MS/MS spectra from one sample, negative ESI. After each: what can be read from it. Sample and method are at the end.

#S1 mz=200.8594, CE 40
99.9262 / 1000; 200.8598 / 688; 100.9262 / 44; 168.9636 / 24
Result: Reads as inorganic or metal-containing ion. This scan alone may not settle the call. Confidence 0.78. RT 812 s.

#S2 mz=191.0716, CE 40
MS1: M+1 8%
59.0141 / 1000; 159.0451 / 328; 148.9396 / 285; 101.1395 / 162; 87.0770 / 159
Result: Candidate ion formulas, none certain: C11H11O3- 0.81. Top candidate: [M-H]- of C11H12O3. Assuming C11H11O3-: fragment formulas: 159.0451 C10H7O2-, 59.0141 C2H3O2-. Mass differences fit CH4O to 159.0451. RT 813 s.

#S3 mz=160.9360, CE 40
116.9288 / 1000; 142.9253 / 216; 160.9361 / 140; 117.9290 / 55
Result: Reads as inorganic or metal-containing ion. Confidence 0.80. RT 817 s.

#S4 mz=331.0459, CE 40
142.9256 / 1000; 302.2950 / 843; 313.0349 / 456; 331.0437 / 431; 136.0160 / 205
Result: Reads as inorganic or metal-containing ion. This scan alone may not settle the call. Confidence 0.78. RT 808 s.

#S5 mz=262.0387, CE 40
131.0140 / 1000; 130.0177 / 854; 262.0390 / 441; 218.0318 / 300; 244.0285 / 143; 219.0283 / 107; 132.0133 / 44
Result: Reads as metal adduct ion. Confidence 0.60. RT 811 s.

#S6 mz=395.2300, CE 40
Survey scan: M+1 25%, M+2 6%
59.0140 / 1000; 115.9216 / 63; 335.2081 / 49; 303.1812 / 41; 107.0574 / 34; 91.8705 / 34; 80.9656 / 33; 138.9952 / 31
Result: Candidate ion formulas, none certain: C18H35O9- 0.86. Assuming C18H35O9-: fragment formulas: 335.2081 C16H31O7-, 303.1812 C15H27O6-, 59.0140 C2H3O2-. RT 813 s.

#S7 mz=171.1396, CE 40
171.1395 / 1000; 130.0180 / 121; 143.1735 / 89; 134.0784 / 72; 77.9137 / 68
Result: Ion formula C10H19O2-; adduct and structure open. The spectrum may be mixed. RT 806 s.

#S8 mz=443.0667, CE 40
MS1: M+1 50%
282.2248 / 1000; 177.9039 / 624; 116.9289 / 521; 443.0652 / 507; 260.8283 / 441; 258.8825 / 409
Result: Reads as inorganic or metal-containing ion. Confidence 0.65. RT 812 s.

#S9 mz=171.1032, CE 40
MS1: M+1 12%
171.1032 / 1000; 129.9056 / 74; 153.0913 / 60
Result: Ion formula C9H15O3-; adduct and structure open. This scan alone may not settle the call. RT 810 s.

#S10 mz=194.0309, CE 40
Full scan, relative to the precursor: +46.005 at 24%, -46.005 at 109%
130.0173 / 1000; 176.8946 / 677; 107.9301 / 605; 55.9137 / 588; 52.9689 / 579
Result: Reads as inorganic or metal-containing ion. Confidence 0.65. RT 813 s.

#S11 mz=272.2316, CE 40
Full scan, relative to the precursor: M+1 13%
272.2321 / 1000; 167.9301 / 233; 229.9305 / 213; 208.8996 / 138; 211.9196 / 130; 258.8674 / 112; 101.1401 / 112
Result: Tentative composition C16H31O3-. The selected precursor is its M+1 isotope peak. RT 809 s.

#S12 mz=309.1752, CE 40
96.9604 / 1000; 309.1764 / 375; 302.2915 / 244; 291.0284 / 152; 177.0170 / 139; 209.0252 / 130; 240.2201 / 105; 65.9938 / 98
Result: Tentative composition C14H29O5S-. This ion alone may not settle the call. Confidence 0.52. The spectrum may be mixed. RT 815 s.
Peaks: 96.9604 HO4S-; 309.1764 C14H29O5S- precursor

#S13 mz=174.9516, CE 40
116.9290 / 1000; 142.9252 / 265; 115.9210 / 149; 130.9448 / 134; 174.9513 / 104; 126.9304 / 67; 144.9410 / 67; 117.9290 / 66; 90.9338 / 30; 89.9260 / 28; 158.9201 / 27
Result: Reads as inorganic or metal-containing ion. Confidence 0.80. RT 809 s.

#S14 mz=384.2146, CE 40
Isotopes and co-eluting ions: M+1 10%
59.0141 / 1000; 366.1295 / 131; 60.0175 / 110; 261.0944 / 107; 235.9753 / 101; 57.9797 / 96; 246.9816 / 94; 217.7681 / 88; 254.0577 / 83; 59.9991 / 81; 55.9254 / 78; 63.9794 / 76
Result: Candidate ion formulas, none certain: C18H30N3O6- 0.09. RT 807 s.

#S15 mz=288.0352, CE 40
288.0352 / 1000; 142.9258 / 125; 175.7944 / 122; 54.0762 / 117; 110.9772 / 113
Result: Reads as inorganic or metal-containing ion. Confidence 0.65. RT 814 s.

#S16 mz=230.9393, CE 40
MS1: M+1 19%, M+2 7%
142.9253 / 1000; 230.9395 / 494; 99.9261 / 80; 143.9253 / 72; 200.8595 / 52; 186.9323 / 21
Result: Reads as inorganic or metal-containing ion. Confidence 0.80. RT 807 s.

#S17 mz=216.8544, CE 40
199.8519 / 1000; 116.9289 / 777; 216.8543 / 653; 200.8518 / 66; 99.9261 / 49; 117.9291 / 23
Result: Reads as inorganic or metal-containing ion. Confidence 0.80. RT 808 s.

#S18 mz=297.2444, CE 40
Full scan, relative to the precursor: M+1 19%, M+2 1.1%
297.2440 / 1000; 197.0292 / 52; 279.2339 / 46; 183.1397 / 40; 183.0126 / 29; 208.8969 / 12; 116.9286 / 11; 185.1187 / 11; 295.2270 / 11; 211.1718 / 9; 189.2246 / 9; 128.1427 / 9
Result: Ion formula C18H33O3-; adduct and structure open. This scan alone may not settle the call. RT 810 s.

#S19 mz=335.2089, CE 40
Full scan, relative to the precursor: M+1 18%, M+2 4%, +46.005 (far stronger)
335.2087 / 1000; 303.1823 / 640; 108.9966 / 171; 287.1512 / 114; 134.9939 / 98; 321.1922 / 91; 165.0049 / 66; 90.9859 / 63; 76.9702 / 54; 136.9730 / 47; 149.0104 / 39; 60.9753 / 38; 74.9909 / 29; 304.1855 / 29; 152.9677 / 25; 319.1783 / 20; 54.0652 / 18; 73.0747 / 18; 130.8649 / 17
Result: Candidate ion formulas, none certain: C16H31O7- 0.84; C17H27N4O3- 0.08. Top candidate: [M-H]- of C16H32O7. Assuming C16H31O7-: main product ions: 321.1922 C15H29O7-, 303.1823 C15H27O6-, 287.1512 C14H23O6-, 165.0049 C4H5O7-, 149.0104 C4H5O6-, 136.9730 C2HO7-, 134.9939 C3H3O6-. Mass differences fit CH4O to 303.1823. RT 810 s.

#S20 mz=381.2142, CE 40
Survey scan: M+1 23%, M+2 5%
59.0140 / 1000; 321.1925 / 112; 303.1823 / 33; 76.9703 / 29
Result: Candidate ion formulas, none certain: C17H33O9- 0.86. Assuming C17H33O9-: fragments: 321.1925 C15H29O7-, 59.0140 C2H3O2-. Mass differences fit C2H4O2 to 321.1925. RT 809 s.

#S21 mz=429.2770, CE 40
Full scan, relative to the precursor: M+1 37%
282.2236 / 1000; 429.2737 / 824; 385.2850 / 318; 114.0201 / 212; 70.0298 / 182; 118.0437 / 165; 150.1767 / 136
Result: Unassigned. RT 813 s.

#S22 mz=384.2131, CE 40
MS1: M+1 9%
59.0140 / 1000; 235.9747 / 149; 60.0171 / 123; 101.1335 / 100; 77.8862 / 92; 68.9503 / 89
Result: Unassigned. RT 811 s.

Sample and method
Organism or sample type: Mus musculus
Instrument: Thermo Q Exactive HF hybrid Orbitrap
Study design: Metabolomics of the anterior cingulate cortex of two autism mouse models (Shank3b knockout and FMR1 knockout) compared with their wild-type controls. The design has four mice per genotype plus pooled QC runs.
Genotype: wild type
Strain: C57 (wild-type control for Shank3b)
Material: anterior cingulate cortex
Run details: sample source: Anterior Cingulate Cortex; treatment: WT
Dataset: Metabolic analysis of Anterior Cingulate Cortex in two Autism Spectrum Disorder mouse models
